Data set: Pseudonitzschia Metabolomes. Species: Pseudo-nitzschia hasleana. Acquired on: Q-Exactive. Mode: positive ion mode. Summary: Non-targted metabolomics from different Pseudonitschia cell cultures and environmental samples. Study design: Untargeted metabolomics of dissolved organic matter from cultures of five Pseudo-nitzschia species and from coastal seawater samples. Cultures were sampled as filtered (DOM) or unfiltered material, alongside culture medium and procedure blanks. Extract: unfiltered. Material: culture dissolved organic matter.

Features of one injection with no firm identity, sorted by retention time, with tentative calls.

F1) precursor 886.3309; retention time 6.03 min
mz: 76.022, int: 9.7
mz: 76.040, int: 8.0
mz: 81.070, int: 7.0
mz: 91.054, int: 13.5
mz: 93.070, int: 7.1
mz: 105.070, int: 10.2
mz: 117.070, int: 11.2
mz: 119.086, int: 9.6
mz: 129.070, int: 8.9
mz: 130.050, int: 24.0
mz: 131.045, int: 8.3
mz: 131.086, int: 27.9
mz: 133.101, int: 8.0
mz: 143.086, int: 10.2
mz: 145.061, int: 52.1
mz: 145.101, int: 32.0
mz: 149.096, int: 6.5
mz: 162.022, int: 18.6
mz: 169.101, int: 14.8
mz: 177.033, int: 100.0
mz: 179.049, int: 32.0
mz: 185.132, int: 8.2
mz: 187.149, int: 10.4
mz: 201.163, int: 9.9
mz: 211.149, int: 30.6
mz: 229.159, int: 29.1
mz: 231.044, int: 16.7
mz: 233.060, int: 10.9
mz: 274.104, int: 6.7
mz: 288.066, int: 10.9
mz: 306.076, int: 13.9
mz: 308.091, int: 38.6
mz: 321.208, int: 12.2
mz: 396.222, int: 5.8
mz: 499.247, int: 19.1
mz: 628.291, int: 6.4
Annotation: Small ions: 169.101 C13H13+, 149.096 C10H13O+, 145.101 C11H13+, 145.061 C5H9N2O3+, 143.086 C11H11+, 133.101 C10H13+, 131.086 C10H11+, 130.050 C5H8NO3+, 129.070 C10H9+, 119.086 C9H11+, 117.070 C9H9+, 105.070 C8H9+, 93.070 C7H9+, 91.054 C7H7+, 81.070 C6H9+, 76.040 C2H6NO2+.

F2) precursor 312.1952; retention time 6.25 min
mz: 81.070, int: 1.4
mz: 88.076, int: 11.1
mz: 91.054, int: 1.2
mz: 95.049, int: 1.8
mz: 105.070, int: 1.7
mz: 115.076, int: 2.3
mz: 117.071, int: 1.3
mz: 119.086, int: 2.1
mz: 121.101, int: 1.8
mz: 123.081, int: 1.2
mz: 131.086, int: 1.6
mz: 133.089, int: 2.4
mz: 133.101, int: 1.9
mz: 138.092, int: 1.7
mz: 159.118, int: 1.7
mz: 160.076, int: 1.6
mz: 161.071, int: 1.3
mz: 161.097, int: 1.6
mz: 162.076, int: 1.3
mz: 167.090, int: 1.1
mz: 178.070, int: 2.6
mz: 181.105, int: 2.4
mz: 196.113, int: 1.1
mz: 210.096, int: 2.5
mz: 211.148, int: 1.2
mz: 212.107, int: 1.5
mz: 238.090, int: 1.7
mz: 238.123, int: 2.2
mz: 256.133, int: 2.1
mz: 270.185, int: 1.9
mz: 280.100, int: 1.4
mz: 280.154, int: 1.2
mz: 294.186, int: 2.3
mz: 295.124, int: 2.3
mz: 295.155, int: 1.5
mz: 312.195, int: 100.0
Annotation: Precursor loses H2O to 294.186, C2H2O to 270.185, C4H8 to 256.133. Candidate ion formulas, none certain: C20H26NO2+ (71% of fragment height). Top candidate: [M+H]+ of C20H25NO2. Assuming C20H26NO2+: peaks explained: 294.186 C20H24NO+, 270.185 C18H24NO+, 256.133 C16H18NO2+, 238.123 C16H16NO+, 212.107 C14H14NO+, 211.148 C16H19+, 196.113 C14H14N+, 161.097 C11H13O+, 160.076 C10H10NO+, 159.118 C12H15+, 138.092 C8H12NO+, 133.101 C10H13+, 131.086 C10H11+, 123.081 C8H11O+, 121.101 C9H13+, 119.086 C9H11+, 117.071 C9H9+, 115.076 C6H11O2+, 105.070 C8H9+, 95.049 C6H7O+, 91.054 C7H7+, 88.076 C4H10NO+, 81.070 C6H9+.

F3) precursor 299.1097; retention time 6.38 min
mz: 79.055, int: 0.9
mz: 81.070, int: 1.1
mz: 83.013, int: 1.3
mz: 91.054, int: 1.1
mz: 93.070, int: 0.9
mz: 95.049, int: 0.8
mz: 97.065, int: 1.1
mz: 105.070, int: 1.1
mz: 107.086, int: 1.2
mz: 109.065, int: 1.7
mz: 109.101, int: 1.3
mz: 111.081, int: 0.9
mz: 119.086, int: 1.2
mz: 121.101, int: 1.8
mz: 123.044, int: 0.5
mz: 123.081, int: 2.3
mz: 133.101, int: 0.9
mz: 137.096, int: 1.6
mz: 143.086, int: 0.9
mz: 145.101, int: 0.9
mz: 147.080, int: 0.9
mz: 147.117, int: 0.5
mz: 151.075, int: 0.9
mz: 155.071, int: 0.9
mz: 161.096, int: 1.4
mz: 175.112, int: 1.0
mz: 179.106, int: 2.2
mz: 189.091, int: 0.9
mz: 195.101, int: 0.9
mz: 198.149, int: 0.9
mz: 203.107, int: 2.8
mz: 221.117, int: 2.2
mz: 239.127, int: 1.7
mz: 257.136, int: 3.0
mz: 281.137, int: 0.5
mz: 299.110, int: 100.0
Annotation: C12H20NaO7+; most likely C12H20O7 as [M+Na]+. No structure assigned. This ion alone may not settle the call.
Peak assignments: 79.055 C6H7+; 81.070 C6H9+; 83.013 C4H3O2+; 91.054 C7H7+; 93.070 C7H9+; 95.049 C6H7O+; 97.065 C6H9O+; 105.070 C8H9+; 107.086 C8H11+; 109.065 C7H9O+; 109.101 C8H13+; 111.081 C7H11O+; 119.086 C9H11+; 121.101 C9H13+; 123.044 C7H7O2+; 123.081 C8H11O+; 133.101 C10H13+; 137.096 C9H13O+; 143.086 C11H11+; 145.101 C11H13+; 147.080 C10H11O+; 147.117 C11H15+; 151.075 C9H11O2+; 155.071 C8H11O3+; 161.096 C11H13O+; 179.106 C11H15O2+; 195.101 C11H15O3+; 299.110 C12H20NaO7+ (precursor)

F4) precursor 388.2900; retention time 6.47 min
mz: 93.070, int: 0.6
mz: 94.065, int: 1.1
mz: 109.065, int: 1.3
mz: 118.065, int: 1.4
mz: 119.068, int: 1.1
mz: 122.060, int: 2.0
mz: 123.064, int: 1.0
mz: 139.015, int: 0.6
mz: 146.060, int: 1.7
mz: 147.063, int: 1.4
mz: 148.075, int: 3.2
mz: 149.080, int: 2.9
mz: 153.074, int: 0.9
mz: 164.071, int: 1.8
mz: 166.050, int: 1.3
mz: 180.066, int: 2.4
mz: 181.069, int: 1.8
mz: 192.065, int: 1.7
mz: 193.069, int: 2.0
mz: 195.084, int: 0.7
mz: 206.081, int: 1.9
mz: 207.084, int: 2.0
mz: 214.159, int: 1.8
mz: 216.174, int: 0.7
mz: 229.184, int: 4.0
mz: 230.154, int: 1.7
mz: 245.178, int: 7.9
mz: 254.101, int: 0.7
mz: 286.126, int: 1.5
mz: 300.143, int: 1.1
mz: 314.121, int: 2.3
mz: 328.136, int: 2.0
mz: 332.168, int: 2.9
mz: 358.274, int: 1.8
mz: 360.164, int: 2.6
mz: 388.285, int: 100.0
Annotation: Small ions: 122.060 C7H8NO+, 118.065 C8H8N+, 109.065 C7H9O+, 94.065 C6H8N+, 93.070 C7H9+.

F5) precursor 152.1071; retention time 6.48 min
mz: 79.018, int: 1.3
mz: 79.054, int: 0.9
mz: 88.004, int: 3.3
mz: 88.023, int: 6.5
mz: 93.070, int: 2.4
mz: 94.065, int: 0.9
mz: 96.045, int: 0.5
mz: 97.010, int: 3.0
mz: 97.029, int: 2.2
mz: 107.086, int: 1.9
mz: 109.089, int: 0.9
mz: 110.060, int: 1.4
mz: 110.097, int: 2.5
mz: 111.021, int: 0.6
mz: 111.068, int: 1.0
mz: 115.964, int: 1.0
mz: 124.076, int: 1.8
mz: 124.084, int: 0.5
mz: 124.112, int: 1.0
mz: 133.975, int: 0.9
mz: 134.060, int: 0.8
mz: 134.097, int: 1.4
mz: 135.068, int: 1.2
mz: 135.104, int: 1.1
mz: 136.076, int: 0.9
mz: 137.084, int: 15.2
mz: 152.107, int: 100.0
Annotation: C9H14NO+; most likely C9H13NO as [M+H]+. No structure assigned.
Peak assignments: 79.018 C5H3O+; 79.054 C6H7+; 93.070 C7H9+; 94.065 C6H8N+; 107.086 C8H11+; 110.060 C6H8NO+; 110.097 C7H12N+; 124.076 C7H10NO+; 124.112 C8H14N+; 134.097 C9H12N+; 136.076 C8H10NO+; 137.084 C8H11NO+•; 152.107 C9H14NO+ (precursor)

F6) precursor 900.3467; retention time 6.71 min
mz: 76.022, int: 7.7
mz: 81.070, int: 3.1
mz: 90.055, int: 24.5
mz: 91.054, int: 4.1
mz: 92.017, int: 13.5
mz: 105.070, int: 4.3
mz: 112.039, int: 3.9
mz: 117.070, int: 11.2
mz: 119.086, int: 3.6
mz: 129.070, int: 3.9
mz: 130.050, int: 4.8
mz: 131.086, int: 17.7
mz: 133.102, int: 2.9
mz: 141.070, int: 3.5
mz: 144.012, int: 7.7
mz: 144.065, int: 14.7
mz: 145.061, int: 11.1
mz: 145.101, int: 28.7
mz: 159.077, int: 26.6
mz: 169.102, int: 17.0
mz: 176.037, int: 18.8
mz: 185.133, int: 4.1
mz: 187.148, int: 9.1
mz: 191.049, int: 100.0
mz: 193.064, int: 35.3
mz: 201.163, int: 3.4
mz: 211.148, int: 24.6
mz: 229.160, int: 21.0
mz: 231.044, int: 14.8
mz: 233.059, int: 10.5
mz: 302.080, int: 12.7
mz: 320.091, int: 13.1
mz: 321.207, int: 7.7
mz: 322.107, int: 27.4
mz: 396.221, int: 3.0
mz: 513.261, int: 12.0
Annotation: Small ions: 169.102 C13H13+, 159.077 C6H11N2O3+, 145.101 C11H13+, 145.061 C5H9N2O3+, 144.065 C6H10NO3+, 131.086 C10H11+, 117.070 C9H9+, 90.055 C3H8NO2+.

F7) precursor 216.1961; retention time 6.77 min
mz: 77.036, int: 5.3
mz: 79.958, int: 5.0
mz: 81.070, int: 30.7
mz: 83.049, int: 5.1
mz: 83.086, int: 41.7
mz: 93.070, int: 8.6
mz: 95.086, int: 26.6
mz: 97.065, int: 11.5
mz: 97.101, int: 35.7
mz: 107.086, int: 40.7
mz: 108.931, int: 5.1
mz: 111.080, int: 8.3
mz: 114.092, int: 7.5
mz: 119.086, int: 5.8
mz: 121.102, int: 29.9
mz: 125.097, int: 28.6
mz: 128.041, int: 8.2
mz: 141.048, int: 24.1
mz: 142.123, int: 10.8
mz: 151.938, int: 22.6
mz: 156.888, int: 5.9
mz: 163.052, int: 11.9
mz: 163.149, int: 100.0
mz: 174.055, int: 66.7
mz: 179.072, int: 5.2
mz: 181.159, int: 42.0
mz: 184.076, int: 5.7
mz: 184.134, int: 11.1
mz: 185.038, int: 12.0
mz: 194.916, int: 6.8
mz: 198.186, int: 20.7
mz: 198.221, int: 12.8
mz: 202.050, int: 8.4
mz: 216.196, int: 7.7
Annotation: C12H26NO2+; most likely C12H25NO2 as [M+H]+. No structure assigned.
Peak assignments: 81.070 C6H9+; 83.049 C5H7O+; 83.086 C6H11+; 93.070 C7H9+; 95.086 C7H11+; 97.065 C6H9O+; 97.101 C7H13+; 107.086 C8H11+; 111.080 C7H11O+; 114.092 C6H12NO+; 121.102 C9H13+; 142.123 C8H16NO+; 163.149 C12H19+; 181.159 C12H21O+; 198.186 C12H24NO+; 216.196 C12H26NO2+ (precursor)
Chance of each structure for C12H25NO2 [M+H]+: 12-hydroxydodecanamide, NC(=O)CCCCCCCCCCCO, p=0.16; 12-Aminododecanoic acid, NCCCCCCCCCCCC(=O)O, p=0.04; other, p=0.80

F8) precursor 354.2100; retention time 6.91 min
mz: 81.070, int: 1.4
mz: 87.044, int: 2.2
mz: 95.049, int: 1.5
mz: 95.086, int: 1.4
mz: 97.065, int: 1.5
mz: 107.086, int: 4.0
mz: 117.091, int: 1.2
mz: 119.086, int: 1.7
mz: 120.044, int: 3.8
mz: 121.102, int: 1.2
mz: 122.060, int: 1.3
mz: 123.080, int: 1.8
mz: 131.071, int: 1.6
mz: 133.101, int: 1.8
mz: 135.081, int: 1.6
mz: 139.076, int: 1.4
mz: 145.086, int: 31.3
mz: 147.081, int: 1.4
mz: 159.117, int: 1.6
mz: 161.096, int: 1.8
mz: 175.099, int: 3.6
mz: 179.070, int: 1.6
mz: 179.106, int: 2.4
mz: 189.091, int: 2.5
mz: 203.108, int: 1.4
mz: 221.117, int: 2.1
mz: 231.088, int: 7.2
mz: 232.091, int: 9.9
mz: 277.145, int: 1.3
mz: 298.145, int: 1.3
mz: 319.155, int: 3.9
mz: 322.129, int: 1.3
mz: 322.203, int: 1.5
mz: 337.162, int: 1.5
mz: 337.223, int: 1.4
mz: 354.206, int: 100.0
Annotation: Small ions: 159.117 C12H15+, 145.086 C7H13O3+, 135.081 C9H11O+, 133.101 C10H13+, 131.071 C6H11O3+, 123.080 C8H11O+, 119.086 C9H11+, 107.086 C8H11+, 87.044 C4H7O2+.

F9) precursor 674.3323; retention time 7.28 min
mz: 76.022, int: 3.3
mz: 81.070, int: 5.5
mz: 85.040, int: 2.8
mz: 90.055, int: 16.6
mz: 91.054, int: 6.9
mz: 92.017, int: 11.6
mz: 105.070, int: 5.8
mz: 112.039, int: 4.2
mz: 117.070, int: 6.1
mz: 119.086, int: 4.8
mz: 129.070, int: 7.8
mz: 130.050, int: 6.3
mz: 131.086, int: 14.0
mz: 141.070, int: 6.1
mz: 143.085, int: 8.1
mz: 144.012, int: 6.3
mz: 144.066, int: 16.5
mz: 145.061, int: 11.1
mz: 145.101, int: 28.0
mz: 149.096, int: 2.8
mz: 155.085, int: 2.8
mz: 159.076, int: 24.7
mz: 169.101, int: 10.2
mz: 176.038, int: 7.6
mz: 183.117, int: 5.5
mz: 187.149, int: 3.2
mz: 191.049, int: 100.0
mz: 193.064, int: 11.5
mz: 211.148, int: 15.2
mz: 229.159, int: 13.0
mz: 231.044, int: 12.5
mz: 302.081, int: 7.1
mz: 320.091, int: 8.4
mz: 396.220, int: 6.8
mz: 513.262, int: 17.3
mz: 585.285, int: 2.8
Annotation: Small ions: 169.101 C13H13+, 159.076 C6H11N2O3+, 145.101 C11H13+, 145.061 C5H9N2O3+, 144.066 C6H10NO3+, 143.085 C11H11+, 141.070 C11H9+, 131.086 C10H11+, 130.050 C5H8NO3+, 129.070 C10H9+, 117.070 C9H9+, 105.070 C8H9+, 91.054 C7H7+, 90.055 C3H8NO2+, 81.070 C6H9+.

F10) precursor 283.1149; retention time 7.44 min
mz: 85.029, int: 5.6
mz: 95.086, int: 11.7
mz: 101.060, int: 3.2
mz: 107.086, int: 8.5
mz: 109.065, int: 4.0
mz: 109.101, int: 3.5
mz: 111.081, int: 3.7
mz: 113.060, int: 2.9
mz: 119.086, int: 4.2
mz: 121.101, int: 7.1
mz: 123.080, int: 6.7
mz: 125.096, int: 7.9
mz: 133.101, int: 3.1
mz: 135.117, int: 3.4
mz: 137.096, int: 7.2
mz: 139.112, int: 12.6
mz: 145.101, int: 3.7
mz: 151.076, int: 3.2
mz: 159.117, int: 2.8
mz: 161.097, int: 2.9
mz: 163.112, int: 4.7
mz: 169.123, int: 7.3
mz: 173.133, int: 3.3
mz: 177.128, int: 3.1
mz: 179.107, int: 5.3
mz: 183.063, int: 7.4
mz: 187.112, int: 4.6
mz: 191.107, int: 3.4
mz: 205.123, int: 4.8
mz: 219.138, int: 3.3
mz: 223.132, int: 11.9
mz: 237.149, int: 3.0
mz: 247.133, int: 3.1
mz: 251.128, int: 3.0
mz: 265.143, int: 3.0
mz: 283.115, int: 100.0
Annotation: Small ions: 169.123 C10H17O2+, 159.117 C12H15+, 145.101 C11H13+, 139.112 C9H15O+, 137.096 C9H13O+, 133.101 C10H13+, 125.096 C8H13O+, 121.101 C9H13+, 119.086 C9H11+, 113.060 C6H9O2+, 111.081 C7H11O+, 109.101 C8H13+, 109.065 C7H9O+, 107.086 C8H11+, 101.060 C5H9O2+, 95.086 C7H11+, 85.029 C4H5O2+.

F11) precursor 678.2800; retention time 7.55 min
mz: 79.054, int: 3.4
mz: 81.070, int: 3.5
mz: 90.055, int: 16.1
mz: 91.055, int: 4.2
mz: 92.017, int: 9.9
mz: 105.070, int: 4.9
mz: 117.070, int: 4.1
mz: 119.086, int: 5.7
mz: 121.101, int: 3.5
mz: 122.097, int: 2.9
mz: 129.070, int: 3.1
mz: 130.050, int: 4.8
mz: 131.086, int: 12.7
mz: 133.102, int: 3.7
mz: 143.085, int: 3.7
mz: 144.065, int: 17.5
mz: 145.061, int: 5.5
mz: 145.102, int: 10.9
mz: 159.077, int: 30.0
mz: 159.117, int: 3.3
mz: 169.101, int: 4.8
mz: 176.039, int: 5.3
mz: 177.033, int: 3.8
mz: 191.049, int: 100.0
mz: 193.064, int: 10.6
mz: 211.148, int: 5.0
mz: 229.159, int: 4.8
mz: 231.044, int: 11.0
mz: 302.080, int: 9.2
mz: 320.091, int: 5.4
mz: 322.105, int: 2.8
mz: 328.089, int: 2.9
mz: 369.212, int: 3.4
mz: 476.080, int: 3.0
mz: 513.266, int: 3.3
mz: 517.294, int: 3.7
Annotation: Small ions: 159.077 C6H11N2O3+, 145.102 C11H13+, 145.061 C5H9N2O3+, 144.065 C6H10NO3+, 131.086 C10H11+, 119.086 C9H11+, 90.055 C3H8NO2+.

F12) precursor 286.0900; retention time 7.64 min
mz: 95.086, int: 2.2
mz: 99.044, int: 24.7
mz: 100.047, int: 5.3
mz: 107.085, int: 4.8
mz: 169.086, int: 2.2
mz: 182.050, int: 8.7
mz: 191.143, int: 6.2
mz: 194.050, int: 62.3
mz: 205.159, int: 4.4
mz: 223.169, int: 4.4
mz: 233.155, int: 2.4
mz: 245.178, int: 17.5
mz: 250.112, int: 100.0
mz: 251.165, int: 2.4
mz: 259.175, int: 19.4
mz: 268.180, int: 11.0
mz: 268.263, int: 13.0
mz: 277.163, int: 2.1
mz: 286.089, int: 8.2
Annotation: Precursor loses HCl to 250.112. Small ions: 99.044 C5H7O2+.

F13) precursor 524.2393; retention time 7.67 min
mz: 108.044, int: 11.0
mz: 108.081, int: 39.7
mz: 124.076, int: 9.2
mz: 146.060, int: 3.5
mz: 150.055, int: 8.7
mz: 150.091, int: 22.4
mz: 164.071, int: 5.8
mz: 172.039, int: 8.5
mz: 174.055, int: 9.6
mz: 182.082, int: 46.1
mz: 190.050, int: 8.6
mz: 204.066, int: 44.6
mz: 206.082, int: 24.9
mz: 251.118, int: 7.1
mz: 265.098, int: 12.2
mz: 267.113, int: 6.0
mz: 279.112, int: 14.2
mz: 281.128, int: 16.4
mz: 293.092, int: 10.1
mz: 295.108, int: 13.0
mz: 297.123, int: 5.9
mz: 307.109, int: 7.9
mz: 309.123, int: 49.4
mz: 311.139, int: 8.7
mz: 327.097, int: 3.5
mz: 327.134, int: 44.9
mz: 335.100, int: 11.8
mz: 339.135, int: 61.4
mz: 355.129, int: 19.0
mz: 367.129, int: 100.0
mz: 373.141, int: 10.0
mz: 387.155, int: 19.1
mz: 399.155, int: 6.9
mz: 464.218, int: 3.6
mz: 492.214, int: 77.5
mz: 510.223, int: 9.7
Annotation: C28H34N3O7+; most likely C28H33N3O7 as [M+H]+. No structure assigned.
Peak assignments: 108.044 C6H6NO+; 108.081 C7H10N+; 124.076 C7H10NO+; 150.055 C8H8NO2+; 150.091 C9H12NO+; 164.071 C9H10NO2+; 172.039 C10H6NO2+; 174.055 C10H8NO2+; 182.082 C9H12NO3+; 190.050 C10H8NO3+; 204.066 C11H10NO3+; 206.082 C11H12NO3+; 251.118 C16H15N2O+; 265.098 C16H13N2O2+; 267.113 C16H15N2O2+; 281.128 C17H17N2O2+; 293.092 C17H13N2O3+; 295.108 C17H15N2O3+; 297.123 C17H17N2O3+; 307.109 C18H15N2O3+; 309.123 C18H17N2O3+; 311.139 C18H19N2O3+; 327.134 C18H19N2O4+; 335.100 C16H17NO7+•; 339.135 C19H19N2O4+; 355.129 C19H19N2O5+; 367.129 C20H19N2O5+; 373.141 C22H19N3O3+•; 387.155 C20H23N2O6+; 399.155 C21H23N2O6+; 492.214 C27H30N3O6+; 510.223 C27H32N3O7+

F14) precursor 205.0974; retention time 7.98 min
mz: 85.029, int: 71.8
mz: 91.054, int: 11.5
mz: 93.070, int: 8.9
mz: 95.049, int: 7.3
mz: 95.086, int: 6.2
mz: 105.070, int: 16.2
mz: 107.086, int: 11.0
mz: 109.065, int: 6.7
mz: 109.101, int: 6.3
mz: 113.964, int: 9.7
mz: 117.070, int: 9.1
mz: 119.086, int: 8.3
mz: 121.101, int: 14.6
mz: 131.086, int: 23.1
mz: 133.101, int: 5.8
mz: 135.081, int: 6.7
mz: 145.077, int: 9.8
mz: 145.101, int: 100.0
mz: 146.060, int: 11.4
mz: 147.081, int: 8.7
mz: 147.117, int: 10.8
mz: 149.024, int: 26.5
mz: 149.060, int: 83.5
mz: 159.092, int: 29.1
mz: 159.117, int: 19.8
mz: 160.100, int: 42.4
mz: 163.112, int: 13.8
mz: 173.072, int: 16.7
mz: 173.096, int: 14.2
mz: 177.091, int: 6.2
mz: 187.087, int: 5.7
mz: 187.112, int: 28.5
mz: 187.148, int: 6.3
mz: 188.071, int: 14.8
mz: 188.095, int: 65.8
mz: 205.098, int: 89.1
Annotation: Ion formula C11H13N2O2+; adduct and structure open.
Peak assignments: 85.029 C4H5O2+; 91.054 C7H7+; 93.070 C7H9+; 95.049 C6H7O+; 95.086 C7H11+; 105.070 C8H9+; 107.086 C8H11+; 109.065 C7H9O+; 109.101 C8H13+; 117.070 C9H9+; 119.086 C9H11+; 121.101 C9H13+; 131.086 C10H11+; 133.101 C10H13+; 135.081 C9H11O+; 145.077 C9H9N2+; 146.060 C9H8NO+; 147.081 C10H11O+; 149.060 C9H9O2+; 159.092 C10H11N2+; 160.100 C10H12N2+•; 173.072 C10H9N2O+; 187.087 C11H11N2O+; 188.071 C11H10NO2+; 188.095 C11H12N2O+•; 205.098 C11H13N2O2+ (precursor)

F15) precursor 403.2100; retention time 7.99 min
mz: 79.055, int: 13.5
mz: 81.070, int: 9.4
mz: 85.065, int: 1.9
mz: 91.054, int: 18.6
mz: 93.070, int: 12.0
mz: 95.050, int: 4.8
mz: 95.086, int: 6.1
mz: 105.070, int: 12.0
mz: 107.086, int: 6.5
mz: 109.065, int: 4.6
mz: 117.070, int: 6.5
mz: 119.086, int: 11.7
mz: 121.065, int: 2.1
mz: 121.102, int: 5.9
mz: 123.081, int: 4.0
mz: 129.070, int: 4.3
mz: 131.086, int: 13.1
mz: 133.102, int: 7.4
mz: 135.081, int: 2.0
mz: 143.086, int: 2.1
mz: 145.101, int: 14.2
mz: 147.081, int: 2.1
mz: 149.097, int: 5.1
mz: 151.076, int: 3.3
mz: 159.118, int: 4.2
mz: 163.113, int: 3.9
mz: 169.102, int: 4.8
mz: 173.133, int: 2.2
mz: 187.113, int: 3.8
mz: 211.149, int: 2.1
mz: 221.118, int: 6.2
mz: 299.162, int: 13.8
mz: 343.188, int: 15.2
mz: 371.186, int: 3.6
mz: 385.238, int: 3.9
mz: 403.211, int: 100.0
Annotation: Tentative composition C21H32NaO6+.
Peak assignments: 79.055 C6H7+; 81.070 C6H9+; 85.065 C5H9O+; 91.054 C7H7+; 93.070 C7H9+; 95.050 C6H7O+; 95.086 C7H11+; 105.070 C8H9+; 107.086 C8H11+; 109.065 C7H9O+; 117.070 C9H9+; 119.086 C9H11+; 121.065 C8H9O+; 121.102 C9H13+; 123.081 C8H11O+; 129.070 C10H9+; 131.086 C10H11+; 133.102 C10H13+; 135.081 C9H11O+; 143.086 C11H11+; 145.101 C11H13+; 147.081 C10H11O+; 149.097 C10H13O+; 151.076 C9H11O2+; 159.118 C12H15+; 163.113 C11H15O+; 169.102 C13H13+; 173.133 C13H17+; 187.113 C13H15O+; 211.149 C16H19+; 221.118 C13H17O3+; 299.162 C17H24NaO3+; 343.188 C19H28NaO4+; 403.211 C21H32NaO6+ (precursor)
